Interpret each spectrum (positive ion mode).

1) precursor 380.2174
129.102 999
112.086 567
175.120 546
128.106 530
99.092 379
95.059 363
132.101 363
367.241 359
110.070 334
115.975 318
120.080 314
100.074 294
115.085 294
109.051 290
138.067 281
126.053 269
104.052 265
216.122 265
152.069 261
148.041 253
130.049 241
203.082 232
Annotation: Fragments with one fitting formula: 115.085 C5H11N2O+, 99.092 C5H11N2+. Retention time: 3.6 min.

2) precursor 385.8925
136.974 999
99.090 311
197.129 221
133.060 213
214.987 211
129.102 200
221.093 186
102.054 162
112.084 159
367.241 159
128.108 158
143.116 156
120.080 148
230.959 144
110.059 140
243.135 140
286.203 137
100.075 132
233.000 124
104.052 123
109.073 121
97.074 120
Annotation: Fragments with one fitting formula: 102.054 C4H8NO2+, 99.090 C5H11N2+. Retention time: 3.6 min.

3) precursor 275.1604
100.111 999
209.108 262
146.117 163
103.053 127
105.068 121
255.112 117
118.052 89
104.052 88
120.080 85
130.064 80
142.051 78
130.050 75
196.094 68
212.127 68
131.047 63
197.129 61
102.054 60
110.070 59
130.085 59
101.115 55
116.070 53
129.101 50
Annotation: Mass differences fit C5H7NO3 to 146.117. Fragments with one fitting formula: 116.070 C5H10NO2+, 102.054 C4H8NO2+, 100.111 C6H14N+. Ranked ion formulas (unconfirmed): C12H23N2O5+ (79% of fragment height). Retention time: 4.0 min.

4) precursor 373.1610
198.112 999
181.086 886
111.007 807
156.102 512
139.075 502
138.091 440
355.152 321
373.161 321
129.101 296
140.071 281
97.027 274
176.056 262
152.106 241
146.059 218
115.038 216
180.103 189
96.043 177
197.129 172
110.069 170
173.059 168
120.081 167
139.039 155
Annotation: Mass differences fit H2O to 355.152, C6H8O6 to 197.129. Retention time: 4.0 min.

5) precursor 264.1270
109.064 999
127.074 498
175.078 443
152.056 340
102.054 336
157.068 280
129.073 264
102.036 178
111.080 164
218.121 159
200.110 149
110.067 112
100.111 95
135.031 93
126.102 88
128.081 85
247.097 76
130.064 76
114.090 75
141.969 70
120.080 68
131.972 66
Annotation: Mass differences fit CH2O2 to 218.121, CH2O2 + H2O to 200.110. Ranked ion formulas (unconfirmed): C11H22NO4S+ (87% of fragment height). The first would be C11H21NO4S as [M+H]+. Under C11H22NO4S+: fragment formulas: 247.097 C11H19O4S+, 218.121 C10H20NO2S+, 200.110 C10H18NOS+, 175.078 C8H15O2S+, 157.068 C8H13OS+, 130.064 C9H8N+, 129.073 C7H13S+, 127.074 C7H11O2+, 120.080 C8H10N+, 114.090 C6H12NO+, 111.080 C7H11O+, 109.064 C7H9O+, 102.054 C4H8NO2+, 102.036 C4H8NS+, 100.111 C6H14N+. Retention time: 4.1 min.

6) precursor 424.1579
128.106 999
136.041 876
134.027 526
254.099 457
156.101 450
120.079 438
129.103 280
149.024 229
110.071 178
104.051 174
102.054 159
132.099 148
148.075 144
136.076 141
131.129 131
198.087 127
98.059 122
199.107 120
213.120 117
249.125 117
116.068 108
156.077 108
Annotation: Fragments with one fitting formula: 131.129 C5H15N4+, 129.103 C6H13N2O+, 116.068 C5H10NO2+, 102.054 C4H8NO2+. Retention time: 4.2 min.

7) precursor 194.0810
107.048 999 C7H7O+ loss of C3H5NO2
120.080 771 C8H10N+ loss of C2H2O3
106.064 226 C7H8N+ loss of C3H4O3
148.075 205 C9H10NO+ loss of CH2O2
154.072 178
98.059 169 C5H8NO+ loss of C5H4O2
103.053 161 C8H7+ loss of C2H5NO3
108.052 103
135.043 99 C8H7O2+ loss of C2H5NO
124.112 63
121.084 55
117.057 45
134.060 41 C8H8NO+ loss of C2H4O2
169.132 41
100.075 40
107.072 37
118.065 37
146.058 37
141.137 35
Annotation: Ion formula probably C10H12NO3+. Retention time: 4.3 min.

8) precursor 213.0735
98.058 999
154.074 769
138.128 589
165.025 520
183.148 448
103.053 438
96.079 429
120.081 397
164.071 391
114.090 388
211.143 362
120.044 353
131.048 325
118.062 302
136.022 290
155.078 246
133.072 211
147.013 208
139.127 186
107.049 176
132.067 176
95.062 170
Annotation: No annotation. Retention time: 4.3 min.

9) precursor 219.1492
131.048 999 C9H7O+ loss of C4H12N2
103.053 801 C8H7+ loss of C5H12N2O
107.048 206 C7H7O+ loss of C6H12N2
132.052 105
120.079 102 C8H10N+ loss of C5H9NO
104.055 52
148.076 46 C9H10NO+ loss of C4H9N
106.063 30
Annotation: C13H19N2O+; most likely C13H18N2O as [M+H]+. No structure assigned. Retention time: 4.3 min.

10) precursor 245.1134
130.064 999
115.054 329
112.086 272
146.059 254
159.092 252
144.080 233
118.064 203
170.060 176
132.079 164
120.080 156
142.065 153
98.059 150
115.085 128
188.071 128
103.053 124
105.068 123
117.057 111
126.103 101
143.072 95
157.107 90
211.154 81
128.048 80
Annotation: Fragments with one fitting formula: 115.085 C5H11N2O+. Ranked ion formulas (unconfirmed): C11H13N6O+ (96% of fragment height). Retention time: 4.3 min.

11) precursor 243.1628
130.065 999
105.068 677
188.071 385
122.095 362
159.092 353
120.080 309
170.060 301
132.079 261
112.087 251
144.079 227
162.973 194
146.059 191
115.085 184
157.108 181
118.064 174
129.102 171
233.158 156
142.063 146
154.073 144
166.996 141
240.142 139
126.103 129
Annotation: No confident match or formula. Retention time: 4.3 min.

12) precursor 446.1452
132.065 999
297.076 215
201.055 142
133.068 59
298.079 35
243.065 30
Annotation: Ranked ion formulas (unconfirmed): C19H28NO9S+ (96% of fragment height). Retention time: 4.4 min.

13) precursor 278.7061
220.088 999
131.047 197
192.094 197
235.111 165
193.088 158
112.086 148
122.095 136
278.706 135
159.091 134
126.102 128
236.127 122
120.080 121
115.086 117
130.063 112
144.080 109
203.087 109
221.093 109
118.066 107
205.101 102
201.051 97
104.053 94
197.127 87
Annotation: Not annotated. Retention time: 4.5 min.

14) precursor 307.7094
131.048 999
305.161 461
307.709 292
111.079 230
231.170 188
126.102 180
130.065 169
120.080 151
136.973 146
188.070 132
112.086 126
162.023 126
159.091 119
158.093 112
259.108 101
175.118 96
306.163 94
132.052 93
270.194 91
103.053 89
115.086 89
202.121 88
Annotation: No confident match or formula. Retention time: 4.5 min.

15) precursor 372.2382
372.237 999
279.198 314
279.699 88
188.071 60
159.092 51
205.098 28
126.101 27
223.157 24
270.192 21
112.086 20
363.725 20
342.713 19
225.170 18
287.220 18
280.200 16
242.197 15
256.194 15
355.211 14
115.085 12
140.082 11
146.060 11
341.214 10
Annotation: Not annotated. Retention time: 4.5 min.

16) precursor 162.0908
103.053 999 C8H7+ loss of C2H5NO
120.080 836 C8H10N+ loss of C2H2O
117.057 289
115.053 255 C9H7+ loss of CH5NO
130.064 236 C9H8N+ loss of CH4O
105.044 99
132.079 94 C9H10N+ loss of CH2O
142.067 84
118.062 78
102.045 72
131.069 72
143.072 69
121.082 57
116.048 56 C8H6N+ loss of C2H6O
105.069 46 C8H9+ loss of C2H3NO
95.048 40
121.060 36
Annotation: C10H12NO+; most likely C10H11NO as [M+H]+. No structure assigned. Retention time: 4.6 min.

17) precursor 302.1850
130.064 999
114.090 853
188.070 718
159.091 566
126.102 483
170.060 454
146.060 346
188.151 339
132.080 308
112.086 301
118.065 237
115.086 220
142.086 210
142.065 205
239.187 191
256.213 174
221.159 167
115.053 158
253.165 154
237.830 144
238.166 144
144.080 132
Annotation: Fragments with one fitting formula: 115.086 C5H11N2O+. Ranked ion formulas (unconfirmed): C17H24N3O2+ (82% of fragment height). Retention time: 4.6 min.

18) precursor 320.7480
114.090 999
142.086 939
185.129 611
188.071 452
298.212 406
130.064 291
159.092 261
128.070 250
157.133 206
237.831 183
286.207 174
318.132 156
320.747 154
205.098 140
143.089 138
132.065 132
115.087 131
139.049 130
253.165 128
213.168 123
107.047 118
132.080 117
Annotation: Fragments with one fitting formula: 115.087 C5H11N2O+. Retention time: 4.8 min.

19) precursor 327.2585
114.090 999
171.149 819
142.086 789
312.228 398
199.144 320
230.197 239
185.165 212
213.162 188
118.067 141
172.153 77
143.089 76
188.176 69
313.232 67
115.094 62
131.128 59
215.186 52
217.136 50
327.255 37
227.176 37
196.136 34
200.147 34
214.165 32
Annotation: Fragments with one fitting formula: 131.128 C5H15N4+. Ranked ion formulas (unconfirmed): C18H35N2O3+ (68% of fragment height). Retention time: 4.9 min.

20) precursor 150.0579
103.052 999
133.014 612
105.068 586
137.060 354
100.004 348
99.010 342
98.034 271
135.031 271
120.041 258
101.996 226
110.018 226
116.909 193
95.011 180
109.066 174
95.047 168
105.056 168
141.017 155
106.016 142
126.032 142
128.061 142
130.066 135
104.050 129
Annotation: Not annotated. Retention time: 5.1 min.

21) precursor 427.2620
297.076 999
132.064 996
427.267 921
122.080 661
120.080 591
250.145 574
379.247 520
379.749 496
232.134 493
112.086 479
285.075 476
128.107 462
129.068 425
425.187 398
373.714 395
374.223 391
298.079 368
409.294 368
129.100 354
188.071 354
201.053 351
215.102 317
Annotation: Fragments with one fitting formula: 132.064 C5H10NO3+, 122.080 C4H12NO3+. Retention time: 5.1 min.

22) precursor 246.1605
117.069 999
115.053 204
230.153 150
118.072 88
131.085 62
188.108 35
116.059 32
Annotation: Ranked ion formulas (unconfirmed): C14H20N3O+ (68% of fragment height). Retention time: 5.1 min.

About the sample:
Source: Photorhabdus or Xenorhabdus
Mass spectrometer: impact
Preparation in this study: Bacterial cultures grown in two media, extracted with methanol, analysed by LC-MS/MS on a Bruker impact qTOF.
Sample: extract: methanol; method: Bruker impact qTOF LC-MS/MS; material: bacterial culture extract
Project: PhotoXeno Thai screen
Repository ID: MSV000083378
